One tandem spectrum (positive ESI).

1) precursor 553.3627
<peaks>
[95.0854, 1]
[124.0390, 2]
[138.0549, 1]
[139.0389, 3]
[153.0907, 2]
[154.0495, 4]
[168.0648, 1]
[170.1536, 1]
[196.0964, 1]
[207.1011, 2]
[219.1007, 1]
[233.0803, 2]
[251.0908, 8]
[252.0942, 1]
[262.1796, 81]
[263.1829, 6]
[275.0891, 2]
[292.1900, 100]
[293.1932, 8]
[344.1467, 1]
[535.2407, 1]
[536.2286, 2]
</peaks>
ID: Ion formula probably C33H49N2O5+. Retention time: 5.9 min.
Peak formulas, by exact mass: m/z 251.0908 C13H15O5+; m/z 262.1796 C16H24NO2+; m/z 292.1900 C17H26NO3+

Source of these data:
Species named by the depositors: Alternaria
Mass spectrometer: Q Exactive
Study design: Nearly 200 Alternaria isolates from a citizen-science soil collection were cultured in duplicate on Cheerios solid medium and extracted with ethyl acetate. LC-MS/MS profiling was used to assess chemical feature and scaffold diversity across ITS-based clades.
Sample metadata: extract: ethyl acetate; method: C18 reverse phase, positive ESI, Q Exactive; time: 3 weeks; material: fungal culture extract
Title: Chemical and Genetic Fungal Diversity
Accession: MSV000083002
